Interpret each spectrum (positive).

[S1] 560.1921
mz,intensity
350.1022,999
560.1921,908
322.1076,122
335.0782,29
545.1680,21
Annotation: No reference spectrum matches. Tentative formulas, best first: C31H30NO9+ (score 0.52, explains 88%). If right, neutral C31H29NO9, [M+H]+. Assuming C31H30NO9+: main product ions: 350.1022 C20H16NO5+, 322.1076 C19H16NO4+. RT = 5.5 min

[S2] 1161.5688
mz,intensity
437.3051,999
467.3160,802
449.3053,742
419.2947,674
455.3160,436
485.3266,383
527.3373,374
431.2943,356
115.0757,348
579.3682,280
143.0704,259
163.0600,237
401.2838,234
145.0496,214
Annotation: [M+H]+ of C56H88O25; a weak lead is CCC(C)(OC(C)=O)C(=O)OC1C(OC(C)=O)C2(CO)C(CC1(C)C)C1=CCC3C4(C)CCC(OC5OC(C(=O)O)C(O)C(OC6OCC(O)C(O)C6O)C5OC5OC(CO)C(O)C(O)C5O)C(C)(C)C4CCC3(C)C1(C)C(O)C2O or something close to it. RT = 6.2 min.
Peaks:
115.0757 C6H11O2+
143.0704 C7H11O3+
145.0496 C6H9O4+
163.0600 C6H11O5+
401.2838 C29H37O+
419.2947 C29H39O2+
431.2943 C30H39O2+
437.3051 C29H41O3+
449.3053 C30H41O3+
455.3160 C29H43O4+
467.3160 C30H43O4+
485.3266 C30H45O5+

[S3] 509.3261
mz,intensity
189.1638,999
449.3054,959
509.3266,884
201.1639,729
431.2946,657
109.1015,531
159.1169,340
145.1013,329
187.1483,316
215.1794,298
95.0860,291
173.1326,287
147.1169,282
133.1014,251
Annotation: Ion formula probably C32H45O5+. RT = 6.2 min.
Peaks:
95.0860 C7H11+
109.1015 C8H13+
133.1014 C10H13+
145.1013 C11H13+
147.1169 C11H15+
187.1483 C14H19+
201.1639 C15H21+
215.1794 C16H23+
431.2946 C30H39O2+ (loss of C2H6O3)
449.3054 C30H41O3+ (loss of C2H4O2)
509.3266 precursor

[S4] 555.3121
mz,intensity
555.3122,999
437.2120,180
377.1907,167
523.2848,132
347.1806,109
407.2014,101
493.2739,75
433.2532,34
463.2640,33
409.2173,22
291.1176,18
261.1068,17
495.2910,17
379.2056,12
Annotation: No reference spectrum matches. Tentative formulas, best first: C36H43O5+ (score 0.25, explains 84%). Mass differences fit CH4O to 523.2848. RT = 8.0 min

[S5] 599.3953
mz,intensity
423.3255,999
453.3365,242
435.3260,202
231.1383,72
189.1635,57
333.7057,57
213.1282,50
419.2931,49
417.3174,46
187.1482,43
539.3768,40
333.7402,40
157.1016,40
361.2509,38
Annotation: Ion formula probably C36H55O7+. RT = 6.1 min.
Peaks:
187.1482 C14H19+
213.1282 C15H17O+
231.1383 C15H19O2+
417.3174 C30H41O+
419.2931 C29H39O2+
423.3255 C29H43O2+
435.3260 C30H43O2+
453.3365 C30H45O3+

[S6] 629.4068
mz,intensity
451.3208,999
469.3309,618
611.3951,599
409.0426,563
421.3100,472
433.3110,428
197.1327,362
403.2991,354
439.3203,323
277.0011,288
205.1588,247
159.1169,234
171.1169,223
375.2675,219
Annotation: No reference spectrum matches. Tentative formulas, best first: C37H57O8+ (score 0.76, explains 85%); C36H58N2O5P+ (score 0.16, explains 90%). If right, neutral C37H56O8, [M+H]+. Assuming C37H57O8+: assigned ions: 611.3951 C37H55O7+, 469.3309 C30H45O4+, 451.3208 C30H43O3+, 439.3203 C29H43O3+, 433.3110 C30H41O2+, 421.3100 C29H41O2+, 403.2991 C29H39O+, 375.2675 C27H35O+, 205.1588 C14H21O+, 197.1327 C15H17+, 171.1169 C13H15+. Mass differences fit H2O to 611.3951. RT = 5.6 min

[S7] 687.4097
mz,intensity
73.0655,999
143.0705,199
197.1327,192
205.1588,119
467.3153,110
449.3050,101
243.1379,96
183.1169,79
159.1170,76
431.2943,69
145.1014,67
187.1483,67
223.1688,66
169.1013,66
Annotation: Likely formula C39H58O10 ([M+H]+, ion C39H59O10+). RT = 6.2 min.
Peaks:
73.0655 C4H9O+
143.0705 C7H11O3+
145.1014 C11H13+
169.1013 C13H13+
183.1169 C14H15+
187.1483 C14H19+
197.1327 C15H17+
205.1588 C14H21O+
223.1688 C14H23O2+
243.1379 C16H19O2+
431.2943 C30H39O2+
449.3050 C30H41O3+
467.3153 C30H43O4+

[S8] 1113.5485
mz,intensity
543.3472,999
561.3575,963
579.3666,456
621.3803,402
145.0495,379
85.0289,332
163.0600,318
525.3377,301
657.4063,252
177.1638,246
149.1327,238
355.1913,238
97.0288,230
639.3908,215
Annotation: Composition C53H86NaO23+; not identified further. This ion alone may not settle the call. RT = 5.7 min.
Peaks:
85.0289 C4H5O2+
97.0288 C5H5O2+
145.0495 C6H9O4+
163.0600 C6H11O5+
177.1638 C13H21+
355.1913 C22H27O4+
657.4063 C31H61O14+

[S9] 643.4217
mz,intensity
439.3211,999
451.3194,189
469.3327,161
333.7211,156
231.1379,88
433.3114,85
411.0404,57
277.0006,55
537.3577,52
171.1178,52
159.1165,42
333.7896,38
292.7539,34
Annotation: Ion formula probably C38H59O8+. This ion alone may not settle the call. RT = 6.5 min.
Peaks:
171.1178 C13H15+
231.1379 C15H19O2+
433.3114 C30H41O2+
439.3211 C29H43O3+
451.3194 C30H43O3+
469.3327 C30H45O4+
537.3577 C34H49O5+

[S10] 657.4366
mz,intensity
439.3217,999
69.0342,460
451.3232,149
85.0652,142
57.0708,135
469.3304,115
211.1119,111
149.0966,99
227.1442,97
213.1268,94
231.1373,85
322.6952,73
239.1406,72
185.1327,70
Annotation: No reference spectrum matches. Tentative formulas, best first: C31H67N2O8P2+ (score 0.24, explains 92%). By mass alone: 149.0966 C10H13O+, 85.0652 C5H9O+, 69.0342 C4H5O+, 57.0708 C4H9+. RT = 6.8 min

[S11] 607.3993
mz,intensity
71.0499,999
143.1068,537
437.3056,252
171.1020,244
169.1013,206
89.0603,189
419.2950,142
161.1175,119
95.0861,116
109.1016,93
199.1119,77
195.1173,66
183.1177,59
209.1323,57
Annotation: Ion formula probably C38H55O6+. RT = 6.9 min.
Peaks:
71.0499 C4H7O+
95.0861 C7H11+
109.1016 C8H13+
143.1068 C8H15O2+
161.1175 C8H17O3+
169.1013 C13H13+
171.1020 C9H15O3+
183.1177 C14H15+
195.1173 C15H15+
199.1119 C14H15O+
209.1323 C16H17+
419.2950 C29H39O2+
437.3056 C29H41O3+

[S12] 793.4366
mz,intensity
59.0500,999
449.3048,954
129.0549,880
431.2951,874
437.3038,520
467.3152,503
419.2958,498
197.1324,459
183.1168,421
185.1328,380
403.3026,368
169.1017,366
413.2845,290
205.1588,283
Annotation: [M+H-H2O]+ of C42H66O15; a weak lead is CC1OC(OC2CCC3(C)C(CCC4(C)C3C=CC3=C5CC(C)(C(=O)O)CCC5(CO)C(O)CC34C)C2(C)CO)C(O)C(OC2OC(CO)C(O)C(O)C2O)C1O or something close to it. RT = 5.6 min.
Peaks:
59.0500 C3H7O+
129.0549 C6H9O3+
169.1017 C13H13+
183.1168 C14H15+
185.1328 C14H17+
197.1324 C15H17+
205.1588 C14H21O+
413.2845 C30H37O+
419.2958 C29H39O2+
431.2951 C30H39O2+
437.3038 C29H41O3+
449.3048 C30H41O3+
467.3152 C30H43O4+

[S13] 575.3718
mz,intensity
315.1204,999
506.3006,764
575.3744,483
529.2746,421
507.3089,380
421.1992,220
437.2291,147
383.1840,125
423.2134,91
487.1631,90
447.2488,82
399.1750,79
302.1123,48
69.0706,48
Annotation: [M+Na]+ of C35H52O5; a weak lead is CC(C)=CCCC1(C)C(CC=C(C)C)CC2(CC=C(C)C)C(=O)C1(C(=O)C(C)C)C(=O)C1=C2OC(C(C)(C)O)C1 or something close to it. Likely class: Prenol lipids. This ion alone may not settle the call. RT = 8.4 min.
Peaks:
69.0706 C5H9+
315.1204 C16H20NaO5+
421.1992 C24H30NaO5+
423.2134 C24H32NaO5+
437.2291 C25H34NaO5+
447.2488 C27H36NaO4+
506.3006 C30H43NaO5+•
507.3089 C30H44NaO5+ (loss of C5H8)
575.3744 precursor

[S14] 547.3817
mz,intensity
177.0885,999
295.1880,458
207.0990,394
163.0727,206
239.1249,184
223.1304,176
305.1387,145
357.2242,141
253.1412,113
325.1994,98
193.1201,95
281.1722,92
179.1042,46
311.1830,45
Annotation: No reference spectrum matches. Formula: undetermined. RT = 7.9 min

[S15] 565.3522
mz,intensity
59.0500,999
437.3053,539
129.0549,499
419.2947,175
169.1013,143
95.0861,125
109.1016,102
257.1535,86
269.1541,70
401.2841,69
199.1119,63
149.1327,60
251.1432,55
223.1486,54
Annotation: Ion formula probably C35H49O6+. RT = 5.9 min.
Peaks:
59.0500 C3H7O+
95.0861 C7H11+
109.1016 C8H13+
129.0549 C6H9O3+
169.1013 C13H13+
199.1119 C14H15O+
223.1486 C17H19+
251.1432 C18H19O+
257.1535 C17H21O2+
269.1541 C18H21O2+
401.2841 C29H37O+
419.2947 C29H39O2+
437.3053 C29H41O3+

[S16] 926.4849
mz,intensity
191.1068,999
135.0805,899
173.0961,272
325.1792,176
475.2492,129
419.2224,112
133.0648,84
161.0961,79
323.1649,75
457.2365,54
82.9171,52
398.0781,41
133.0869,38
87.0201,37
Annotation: Tentatively CC(C)(c1ccc(OCC(O)COc2ccc(C(C)(C)c3ccc(OCC4CO4)cc3)cc2)cc1)c1ccc(OCC(O)COc2ccc(C(C)(C)c3ccc(OCC4CO4)cc3)cc2)cc1 (C57H64O10, [M+NH4]+). RT = 8.0 min.
Peaks:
133.0648 C9H9O+
135.0805 C9H11O+
161.0961 C11H13O+
173.0961 C12H13O+
191.1068 C12H15O2+
323.1649 C21H23O3+
325.1792 C21H25O3+
419.2224 C27H31O4+
457.2365 C30H33O4+
475.2492 C30H35O5+
Candidates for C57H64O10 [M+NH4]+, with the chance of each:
CC(C)(c1ccc(OCC(O)COc2ccc(C(C)(C)c3ccc(OCC4CO4)cc3)cc2)cc1)c1ccc(OCC(O)COc2ccc(C(C)(C)c3ccc(OCC4CO4)cc3)cc2)cc1: 63%
something else: 37%

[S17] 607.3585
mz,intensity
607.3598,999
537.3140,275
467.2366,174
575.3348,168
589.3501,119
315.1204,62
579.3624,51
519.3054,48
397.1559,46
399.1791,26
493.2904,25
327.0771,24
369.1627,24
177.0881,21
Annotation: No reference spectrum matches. Formula: undetermined. Mass differences fit H2O to 589.3501, CO to 579.3624, CH4O to 575.3348. RT = 8.3 min

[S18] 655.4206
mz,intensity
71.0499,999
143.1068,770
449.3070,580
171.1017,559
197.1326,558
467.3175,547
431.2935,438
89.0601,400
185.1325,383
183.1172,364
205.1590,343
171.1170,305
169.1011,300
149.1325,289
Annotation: Ion formula probably C39H59O8+. This ion alone may not settle the call. RT = 6.9 min.
Peaks:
71.0499 C4H7O+
143.1068 C8H15O2+
169.1011 C13H13+
171.1017 C9H15O3+
171.1170 C13H15+
183.1172 C14H15+
185.1325 C14H17+
197.1326 C15H17+
205.1590 C14H21O+
431.2935 C30H39O2+
449.3070 C30H41O3+
467.3175 C30H43O4+

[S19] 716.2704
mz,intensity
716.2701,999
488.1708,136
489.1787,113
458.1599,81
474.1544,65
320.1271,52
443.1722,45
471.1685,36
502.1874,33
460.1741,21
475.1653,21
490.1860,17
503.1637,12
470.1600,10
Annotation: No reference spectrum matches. Tentative formulas, best first: C39H42NO12+ (score 0.44, explains 84%). RT = 5.6 min

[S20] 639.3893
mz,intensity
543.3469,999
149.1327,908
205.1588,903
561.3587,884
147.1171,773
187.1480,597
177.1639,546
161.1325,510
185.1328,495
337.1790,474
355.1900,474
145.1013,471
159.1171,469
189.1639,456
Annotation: Ion formula probably C38H55O8+. RT = 5.7 min.
Peaks:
145.1013 C11H13+
147.1171 C11H15+
161.1325 C12H17+
177.1639 C13H21+
185.1328 C14H17+
187.1480 C14H19+
205.1588 C14H21O+
337.1790 C22H25O3+
355.1900 C22H27O4+
543.3469 C36H47O4+ (loss of C2H8O4)
561.3587 C36H49O5+ (loss of C2H6O3)

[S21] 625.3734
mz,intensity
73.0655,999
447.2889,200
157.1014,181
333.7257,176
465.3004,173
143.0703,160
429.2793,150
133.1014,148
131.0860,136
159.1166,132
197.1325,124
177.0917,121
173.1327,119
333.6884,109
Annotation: Ion formula probably C37H53O8+. RT = 6.3 min.
Peaks:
73.0655 C4H9O+
131.0860 C10H11+
133.1014 C10H13+
143.0703 C7H11O3+
157.1014 C12H13+
177.0917 C11H13O2+
197.1325 C15H17+
429.2793 C30H37O2+
447.2889 C30H39O3+
465.3004 C30H41O4+

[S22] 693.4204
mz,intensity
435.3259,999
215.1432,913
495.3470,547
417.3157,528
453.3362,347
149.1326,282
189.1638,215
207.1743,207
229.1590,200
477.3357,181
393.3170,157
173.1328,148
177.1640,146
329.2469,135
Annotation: Likely formula C38H60O11 ([M+H]+, ion C38H61O11+). RT = 6.1 min.
Peaks:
177.1640 C13H21+
207.1743 C14H23O+
215.1432 C15H19O+
229.1590 C16H21O+
329.2469 C22H33O2+
393.3170 C28H41O+
435.3259 C30H43O2+
453.3362 C30H45O3+
495.3470 C32H47O4+

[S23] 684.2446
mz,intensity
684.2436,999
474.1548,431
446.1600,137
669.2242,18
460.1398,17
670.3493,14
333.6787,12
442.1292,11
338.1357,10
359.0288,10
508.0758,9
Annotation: Ion formula probably C31H40NO16+. The selected precursor is its M+2 isotope peak. RT = 5.8 min

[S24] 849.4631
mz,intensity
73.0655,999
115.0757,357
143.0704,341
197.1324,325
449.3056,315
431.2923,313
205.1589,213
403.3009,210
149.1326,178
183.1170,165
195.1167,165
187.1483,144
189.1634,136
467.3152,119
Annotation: Ion formula probably C45H69O15+. This ion alone may not settle the call. RT = 6.3 min.
Peaks:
73.0655 C4H9O+
115.0757 C6H11O2+
143.0704 C7H11O3+
183.1170 C14H15+
187.1483 C14H19+
195.1167 C15H15+
197.1324 C15H17+
205.1589 C14H21O+
403.3009 C29H39O+
449.3056 C30H41O3+
467.3152 C30H43O4+

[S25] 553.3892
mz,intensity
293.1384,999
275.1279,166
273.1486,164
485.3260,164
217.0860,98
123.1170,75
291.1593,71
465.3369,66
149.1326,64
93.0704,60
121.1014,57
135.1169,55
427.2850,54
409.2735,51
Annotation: [M+H]+ of C35H52O5; a weak lead is CC(C)=CCCC1(C)C(CC=C(C)C)CC2(CC=C(C)C)C(=O)C1(C(=O)C(C)C)C(=O)C1=C2OC(C(C)(C)O)C1 or something close to it. RT = 8.4 min.
Peaks:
93.0704 C7H9+
121.1014 C9H13+
123.1170 C9H15+
135.1169 C10H15+
217.0860 C13H13O3+
273.1486 C17H21O3+
275.1279 C16H19O4+
291.1593 C17H23O4+
293.1384 C16H21O5+
409.2735 C27H37O3+
427.2850 C27H39O4+
465.3369 C31H45O3+ (loss of C4H8O2)
485.3260 C30H45O5+ (loss of C5H8)
Candidates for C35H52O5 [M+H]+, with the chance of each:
CC(C)=CCCC1(C)C(CC=C(C)C)CC2(CC=C(C)C)C(=O)C(C(=O)C(C)C)=C3OC(C(C)(C)O)CC31C2=O: 10%
8-Hydroxyhyperforin 8,1-hemiacetal, CC(C)=CCCC1(C)C(CC=C(C)C)CC2(CC=C(C)C)C(=O)C3(CC=C(C)C)OC2(O)C1(C(=O)C(C)C)C3=O: 6%
CC(C)=CCCC1(C)C(CC=C(C)C)CC2(CC=C(C)C)C(=O)C3=C(OC(C)(C)C(O)C3)C1(C(=O)C(C)C)C2=O: 5%
CC(C)=CCCC1(C)C(CC=C(C)C)CC2(CC=C(C)C)C(=O)C1(C(=O)C(C)C)C(=O)C1=C2OC(C(C)(C)O)C1: 5%
furohyperforin, CC(C)=CCCC1(C)C(CC=C(C)C)CC23CC(C(C)(C)O)OC2=C(CC=C(C)C)C(=O)C1(C(=O)C(C)C)C3=O: 5%
something else: 69%

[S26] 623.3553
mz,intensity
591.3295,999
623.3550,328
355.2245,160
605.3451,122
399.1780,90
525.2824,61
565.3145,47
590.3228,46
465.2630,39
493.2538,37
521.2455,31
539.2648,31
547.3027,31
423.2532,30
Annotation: Ion formula probably C35H52NaO8+. RT = 8.1 min.
Peaks:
355.2245 C21H32NaO3+
399.1780 C21H28NaO6+
525.2824 C29H42NaO7+ (loss of C6H10O)
591.3295 C34H48NaO7+ (loss of CH4O)
605.3451 C35H50NaO7+ (loss of H2O)
623.3550 precursor

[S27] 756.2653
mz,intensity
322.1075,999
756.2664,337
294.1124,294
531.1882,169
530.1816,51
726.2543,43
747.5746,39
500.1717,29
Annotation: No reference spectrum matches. Tentative formulas, best first: C41H42NO13+ (score 0.62, explains 64%). If right, neutral C41H41NO13, [M+H]+. Assuming C41H42NO13+: peaks explained: 726.2543 C40H40NO12+, 531.1882 C27H31O11+, 530.1816 C30H28NO8+, 322.1075 C19H16NO4+, 294.1124 C18H16NO3+. RT = 5.5 min

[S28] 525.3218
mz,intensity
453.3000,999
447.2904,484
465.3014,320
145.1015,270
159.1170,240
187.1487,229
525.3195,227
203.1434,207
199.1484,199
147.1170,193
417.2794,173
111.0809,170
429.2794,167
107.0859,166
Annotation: Ion formula probably C32H45O6+. RT = 6.4 min.
Peaks:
107.0859 C8H11+
111.0809 C7H11O+
145.1015 C11H13+
147.1170 C11H15+
187.1487 C14H19+
199.1484 C15H19+
203.1434 C14H19O+
417.2794 C29H37O2+
429.2794 C30H37O2+ (loss of C2H8O4)
447.2904 C30H39O3+ (loss of C2H6O3)
453.3000 C29H41O4+ (loss of C3H4O2)
465.3014 C30H41O4+ (loss of C2H4O2)
525.3195 precursor

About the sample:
Source: Jeffersonia diphylla
MS platform: Orbitrap Fusion
Study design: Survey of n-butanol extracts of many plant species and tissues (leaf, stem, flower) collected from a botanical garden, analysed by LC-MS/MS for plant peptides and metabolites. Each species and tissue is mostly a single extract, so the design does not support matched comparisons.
Material: stem
Setting: botanical garden, adult live plants
Title: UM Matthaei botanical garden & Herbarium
Tags: Plant peptides
MassIVE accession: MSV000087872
